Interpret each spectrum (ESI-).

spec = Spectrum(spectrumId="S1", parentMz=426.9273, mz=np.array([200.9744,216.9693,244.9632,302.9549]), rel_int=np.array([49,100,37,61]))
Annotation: Reads as inorganic or metal-containing ion. RT 0.5 min. Collision energy 30.

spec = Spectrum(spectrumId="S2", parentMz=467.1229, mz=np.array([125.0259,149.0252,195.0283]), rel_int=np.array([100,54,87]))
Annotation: Ion formula C21H23O12-; adduct and structure open. This scan alone may not settle the call. RT 1.7 min. Collision energy 30.

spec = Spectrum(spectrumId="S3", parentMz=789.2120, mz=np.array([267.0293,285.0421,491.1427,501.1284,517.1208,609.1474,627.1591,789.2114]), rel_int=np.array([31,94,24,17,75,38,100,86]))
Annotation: C33H41O22-; most likely C33H42O22 as [M-H]-. No structure assigned. RT 1.7 min. Collision energy 30.

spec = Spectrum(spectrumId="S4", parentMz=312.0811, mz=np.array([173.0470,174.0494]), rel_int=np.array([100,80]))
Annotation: Best ion formula, uncertain: C14H15O8-. The selected precursor is its M+1 isotope peak. RT 1.7 min. Collision energy 30.

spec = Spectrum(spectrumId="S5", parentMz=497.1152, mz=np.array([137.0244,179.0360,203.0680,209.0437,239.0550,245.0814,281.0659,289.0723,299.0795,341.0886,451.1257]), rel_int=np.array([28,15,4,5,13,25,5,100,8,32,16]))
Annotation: Candidate ion formulas, none certain: C23H21N4O7S- (100% of fragment height). RT 1.8 min. Collision energy 30.

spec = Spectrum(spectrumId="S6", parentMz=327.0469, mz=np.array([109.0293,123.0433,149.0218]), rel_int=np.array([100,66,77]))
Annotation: Best ion formula, uncertain: C15H14ClO6-. The selected precursor is its M+2 isotope peak. RT 2.0 min. Collision energy 30.

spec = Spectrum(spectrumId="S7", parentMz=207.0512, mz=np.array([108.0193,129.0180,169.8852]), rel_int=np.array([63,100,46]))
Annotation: Ion formula C7H11O7-; adduct and structure open. This scan alone may not settle the call. Much of the strong signal is not assigned to this ion. RT 2.2 min. Collision energy 30.

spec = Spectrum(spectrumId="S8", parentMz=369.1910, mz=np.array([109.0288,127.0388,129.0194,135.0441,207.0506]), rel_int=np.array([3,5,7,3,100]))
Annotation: By mass alone: 129.0194 C5H5O4-. Candidate ion formulas, none certain: C13H30N4O6P- (100% of fragment height). The spectrum may be mixed. RT 2.2 min. Collision energy 30.

spec = Spectrum(spectrumId="S9", parentMz=285.0459, mz=np.array([109.0298,119.0501,153.0172]), rel_int=np.array([38,100,24]), assignment=["C6H5O2-","C8H7O-",""])
Annotation: Best ion formula, uncertain: C12H13O6S-. RT 2.2 min. Collision energy 30.

spec = Spectrum(spectrumId="S10", parentMz=503.1430, mz=np.array([137.0240,161.0252,179.0347]), rel_int=np.array([33,54,100]), assignment=["C7H5O3-","C9H5O3-","C9H7O4-"])
Annotation: Best ion formula, uncertain: C21H27O14-. RT 2.2 min. Collision energy 30.
Ranked candidates for C21H28O14 [M-H]-: O=C(C=Cc1ccc(O)c(OC2OC(CO)C(O)C(O)C2O)c1)OC1OC(CO)C(O)C(O)C1O, p=0.12 | O=C(C=Cc1ccc(O)c(O)c1)OC1OC(COC2OC(CO)C(O)C(O)C2O)C(O)C(O)C1O, p=0.07 | O=C(C=Cc1ccc(OC2OC(CO)C(O)C(O)C2O)c(O)c1)OC1OC(CO)C(O)C(O)C1O, p=0.07 | none of these, p=0.74

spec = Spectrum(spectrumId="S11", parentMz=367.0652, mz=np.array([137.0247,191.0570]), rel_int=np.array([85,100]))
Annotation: Best ion formula, uncertain: C14H16NaO10-. This ion alone may not settle the call. RT 2.2 min. Collision energy 30.

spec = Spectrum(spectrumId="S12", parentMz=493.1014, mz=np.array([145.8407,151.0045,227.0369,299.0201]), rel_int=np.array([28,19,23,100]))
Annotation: Best ion formula, uncertain: C22H21O13-. This scan alone may not settle the call. RT 2.3 min. Collision energy 30.

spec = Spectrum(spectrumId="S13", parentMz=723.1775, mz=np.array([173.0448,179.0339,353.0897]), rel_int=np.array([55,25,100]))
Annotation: C32H35O19-; most likely C31H34O17 as [M+HCOO]-. No structure assigned. RT 2.3 min. Collision energy 30.

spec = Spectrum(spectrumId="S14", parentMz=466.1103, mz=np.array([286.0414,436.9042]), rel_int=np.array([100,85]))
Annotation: Best ion formula, uncertain: C21H21O12-. The selected precursor is its M+1 isotope peak. RT 2.5 min. Collision energy 30.

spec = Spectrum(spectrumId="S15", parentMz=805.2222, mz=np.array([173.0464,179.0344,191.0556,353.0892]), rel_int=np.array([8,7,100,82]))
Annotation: Best ion formula, uncertain: C34H43O22-. The selected precursor is its M+2 isotope peak. RT 3.3 min. Collision energy 30.

spec = Spectrum(spectrumId="S16", parentMz=641.1517, mz=np.array([191.0560,199.0393,243.0299,297.0408,363.0815,405.0991,407.0814,423.1094,449.0888,641.1531]), rel_int=np.array([63,30,21,33,20,48,19,22,100,26]), assignment=["C7H11O6-","C12H7O3-","C13H7O5-","C16H9O6-","","C23H17O7-","C15H19O13-","C23H19O8-","C24H17O9-","C31H29O15- precursor"])
Annotation: C31H29O15-; most likely C31H30O15 as [M-H]-. No structure assigned. RT 3.4 min. Collision energy 30.

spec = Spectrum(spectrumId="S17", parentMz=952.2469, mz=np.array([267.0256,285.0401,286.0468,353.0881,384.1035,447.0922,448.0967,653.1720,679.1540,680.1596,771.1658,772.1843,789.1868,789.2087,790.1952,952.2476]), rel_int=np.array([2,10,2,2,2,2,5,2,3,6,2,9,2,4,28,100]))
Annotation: C42H47O25-; most likely C42H48O25 as [M-H]-. No structure assigned. The selected precursor is its M+1 isotope peak. RT 3.5 min. Collision energy 30.

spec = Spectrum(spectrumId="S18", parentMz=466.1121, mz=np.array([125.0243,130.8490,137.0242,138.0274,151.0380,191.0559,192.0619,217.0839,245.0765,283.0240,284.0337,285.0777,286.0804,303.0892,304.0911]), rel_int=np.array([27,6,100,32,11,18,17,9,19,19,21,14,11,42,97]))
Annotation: By mass alone: 125.0243 C6H5O3-. Candidate ion formulas, none certain: C20H24N3O6S2- (97% of fragment height). The spectrum may be mixed. RT 3.5 min. Collision energy 30.

spec = Spectrum(spectrumId="S19", parentMz=667.1537, mz=np.array([161.0231,300.0274,301.0353,625.1404,667.1512]), rel_int=np.array([7,100,17,21,77]), assignment=["","C15H8O7-•","C15H9O7-","C27H29O17- (loss of C2H2O)","C29H31O18- precursor"])
Annotation: [M-H]- of C29H32O18; a weak lead is COC(=O)C1C(OCC2OC(Oc3c(-c4ccc(O)c(O)c4)oc4cc(O)cc(O)c4c3=O)C(O)C(O)C2O)OC(CO)C(O)C1O or something close to it. Class: Flavonoids. RT 3.7 min. Collision energy 30.
Ranked candidates for C29H32O18 [M-H]-: CCOC(=O)C1OC(OC2C(Oc3c(-c4ccc(O)c(O)c4)oc4cc(O)cc(O)c4c3=O)OC(C(O)CO)C2O)C(O)C(O)C1O, p=0.27 | CC(=O)OCC1OC(OC2C(Oc3c(O)cc4c(=O)cc(-c5ccc(O)c(O)c5)oc4c3O)OC(CO)C(O)C2O)C(O)C(O)C1O, p=0.17 | COC(=O)C1C(OCC2OC(Oc3c(-c4ccc(O)c(O)c4)oc4cc(O)cc(O)c4c3=O)C(O)C(O)C2O)OC(CO)C(O)C1O, p=0.14 | none of these, p=0.42

spec = Spectrum(spectrumId="S20", parentMz=677.1612, mz=np.array([135.0451,173.0463,179.0344,191.0559,281.0457,323.0538,335.0796,341.0674,341.0928,353.0876,497.1133,515.1221,516.1221]), rel_int=np.array([8,24,34,20,22,7,11,25,10,78,12,100,13]), assignment=["C8H7O2-","C7H9O5-","C9H7O4-","C7H11O6-","C16H9O5-","","","C18H13O7-","","C16H17O9-","C18H25O16-","C18H27O17-",""])
Annotation: Best ion formula, uncertain: C27H33O20-. This scan alone may not settle the call. RT 3.9 min. Collision energy 30.

spec = Spectrum(spectrumId="S21", parentMz=549.0895, mz=np.array([178.9975,271.0261,300.0277,301.0349,463.0930,505.1007,515.1187,516.1198]), rel_int=np.array([5,8,100,60,5,12,12,5]), assignment=["","","C15H8O7-•","C15H9O7-","","C23H21O13- (loss of CO2)","",""])
Annotation: [M-H]- of C24H22O15; a weak lead is Quercetin 3-O-malonylglucoside, O=C(O)CC(=O)OCC1OC(Oc2c(-c3ccc(O)c(O)c3)oc3cc(O)cc(O)c3c2=O)C(O)C(O)C1O or something close to it. Class: Flavonoids. RT 3.9 min. Collision energy 30.
Ranked candidates for C24H22O15 [M-H]-: Quercetin 3-O-malonylglucoside, O=C(O)CC(=O)OCC1OC(Oc2c(-c3ccc(O)c(O)c3)oc3cc(O)cc(O)c3c2=O)C(O)C(O)C1O, p=0.61 | O=C(O)CC(=O)OC1C(O)C(CO)OC(Oc2c(-c3ccc(O)c(O)c3)oc3cc(O)cc(O)c3c2=O)C1O, p=0.11 | O=C(O)CC(=O)OC1C(Oc2c(-c3ccc(O)c(O)c3)oc3cc(O)cc(O)c3c2=O)OC(CO)C(O)C1O, p=0.04 | none of these, p=0.24

spec = Spectrum(spectrumId="S22", parentMz=335.0338, mz=np.array([161.0255,176.0170,189.0257,190.0338,192.0491,204.0492,219.0367,247.0529]), rel_int=np.array([5,100,22,19,22,34,4,8]), assignment=["","C9H6NOS-","C10H7NOS-•","C10H8NOS-","","C11H10NOS-","",""])
Annotation: C14H11N2O6S-; most likely C14H12N2O6S as [M-H]-. No structure assigned. RT 4.0 min. Collision energy 30.

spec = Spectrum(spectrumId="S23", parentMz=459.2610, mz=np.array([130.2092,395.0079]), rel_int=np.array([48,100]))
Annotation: Best ion formula, uncertain: C23H39O9-. This ion alone may not settle the call. Much of the strong signal is not assigned to this ion. RT 4.2 min. Collision energy 30.

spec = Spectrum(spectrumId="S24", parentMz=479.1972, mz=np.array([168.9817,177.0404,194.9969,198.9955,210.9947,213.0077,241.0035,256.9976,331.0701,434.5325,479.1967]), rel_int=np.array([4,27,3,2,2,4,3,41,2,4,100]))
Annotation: Candidate ion formulas, none certain: C21H37O8P2- (92% of fragment height). Top candidate: [M-H]- of C21H38O8P2. Assuming C21H37O8P2-: fragments: 331.0701 C10H21O8P2-, 256.9976 C6H11O7P2-, 241.0035 C6H11O6P2-, 213.0077 C5H11O5P2-, 194.9969 C5H9O4P2-, 168.9817 C3H7O4P2-. RT 4.5 min. Collision energy 30.

spec = Spectrum(spectrumId="S25", parentMz=733.3662, mz=np.array([629.3602,647.3663,689.3762]), rel_int=np.array([98,100,27]), assignment=["","C32H55O13- (loss of C3H2O3)","C34H57O14- (loss of CO2)"])
Annotation: Best ion formula, uncertain: C35H57O16-. RT 4.8 min. Collision energy 30.

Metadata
Sample origin: Ipomoea batatas
Acquired on: Shimadzu LCMS-9030
Run details: strain: Bellevue; method: reversed-phase C18, negative mode, Shimadzu LCMS-9030 qTOF; extract: 80% methanol; material: leaves; number: 2
Study: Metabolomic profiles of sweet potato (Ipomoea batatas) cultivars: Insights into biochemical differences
